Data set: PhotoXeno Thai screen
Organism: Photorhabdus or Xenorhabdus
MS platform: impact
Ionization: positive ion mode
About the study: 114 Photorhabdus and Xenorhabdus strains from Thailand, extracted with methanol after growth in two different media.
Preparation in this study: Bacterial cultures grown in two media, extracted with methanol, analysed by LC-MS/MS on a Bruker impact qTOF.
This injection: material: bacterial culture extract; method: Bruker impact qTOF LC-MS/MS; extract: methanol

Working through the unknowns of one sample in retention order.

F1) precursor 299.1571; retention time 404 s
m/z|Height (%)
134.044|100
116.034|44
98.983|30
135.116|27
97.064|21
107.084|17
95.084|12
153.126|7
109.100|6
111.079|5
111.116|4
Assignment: Ranked ion formulas (unconfirmed): C14H23N2O5+ 0.37.

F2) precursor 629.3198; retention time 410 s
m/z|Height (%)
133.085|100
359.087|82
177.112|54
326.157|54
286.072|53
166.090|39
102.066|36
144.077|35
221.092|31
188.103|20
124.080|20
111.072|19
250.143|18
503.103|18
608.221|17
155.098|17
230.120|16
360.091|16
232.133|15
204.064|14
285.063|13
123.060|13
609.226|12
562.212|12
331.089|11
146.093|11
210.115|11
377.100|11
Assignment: Ion C28H50N2NaO12+, likely [2M+Na]+ of C14H25NO6; structure open. Likely class: Carboxylic acids and derivatives. This ion alone may not settle the call.
Peak assignments: m/z 377.100 C13H22NaO11+; m/z 250.143 C14H20NO3+; m/z 232.133 C14H18NO2+; m/z 188.103 C10H15NNaO+; m/z 146.093 C8H13NNa+; m/z 144.077 C8H11NNa+; m/z 133.085 C6H13O3+

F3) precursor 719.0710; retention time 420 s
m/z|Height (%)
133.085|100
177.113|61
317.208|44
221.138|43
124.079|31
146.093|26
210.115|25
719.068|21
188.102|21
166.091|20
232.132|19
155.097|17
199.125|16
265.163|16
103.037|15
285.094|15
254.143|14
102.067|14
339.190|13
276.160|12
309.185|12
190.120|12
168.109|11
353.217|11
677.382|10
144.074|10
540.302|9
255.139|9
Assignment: Low-mass fragments fit 144.074 C5H10N3O2+, 103.037 C4H7O3+.

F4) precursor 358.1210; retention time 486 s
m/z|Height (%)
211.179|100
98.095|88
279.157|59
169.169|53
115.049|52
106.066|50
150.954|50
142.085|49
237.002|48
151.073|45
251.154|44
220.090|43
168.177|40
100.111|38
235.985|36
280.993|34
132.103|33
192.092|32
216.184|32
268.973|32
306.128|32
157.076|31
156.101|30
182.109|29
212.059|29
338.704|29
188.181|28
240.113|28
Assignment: Low-mass fragments fit 132.103 C6H14NO2+, 100.111 C6H14N+, 98.095 C6H12N+.

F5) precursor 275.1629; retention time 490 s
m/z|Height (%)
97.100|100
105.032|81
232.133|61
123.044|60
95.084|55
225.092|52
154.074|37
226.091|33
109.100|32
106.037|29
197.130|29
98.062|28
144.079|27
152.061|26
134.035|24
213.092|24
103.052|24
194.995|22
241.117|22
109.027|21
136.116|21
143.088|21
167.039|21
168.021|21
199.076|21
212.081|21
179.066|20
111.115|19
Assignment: Low-mass fragments fit 111.115 C8H15+, 97.100 C7H13+.

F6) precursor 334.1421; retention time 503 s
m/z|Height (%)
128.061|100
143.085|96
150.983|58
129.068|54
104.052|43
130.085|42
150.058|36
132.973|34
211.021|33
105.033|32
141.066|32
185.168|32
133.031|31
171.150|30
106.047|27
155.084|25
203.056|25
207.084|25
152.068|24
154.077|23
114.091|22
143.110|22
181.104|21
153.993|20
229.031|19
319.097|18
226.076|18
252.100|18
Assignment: Precursor loses C6H12O6 to 154.077. Low-mass fragments fit 106.047 C3H8NO3+.

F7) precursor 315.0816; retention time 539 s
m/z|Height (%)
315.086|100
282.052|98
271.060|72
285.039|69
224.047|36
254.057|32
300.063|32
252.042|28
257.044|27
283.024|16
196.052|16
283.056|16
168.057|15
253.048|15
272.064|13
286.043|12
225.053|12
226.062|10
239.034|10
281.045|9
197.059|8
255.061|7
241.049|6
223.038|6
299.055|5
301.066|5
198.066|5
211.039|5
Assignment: Ion C17H15O6+, likely [M+H]+ of C17H14O6; structure open.
Peak assignments: m/z 315.086 C17H15O6+ (precursor); m/z 299.055 C16H11O6+ (loss of CH4); m/z 285.039 C15H9O6+ (loss of C2H6); m/z 281.045 C16H9O5+ (loss of CH6O); m/z 271.060 C15H11O5+ (loss of C2H4O); m/z 257.044 C14H9O5+ (loss of C3H6O); m/z 253.048 C15H9O4+ (loss of C2H6O2); m/z 241.049 C14H9O4+ (loss of C3H6O2); m/z 211.039 C13H7O3+ (loss of C4H8O3); m/z 197.059 C13H9O2+ (loss of C4H6O4)
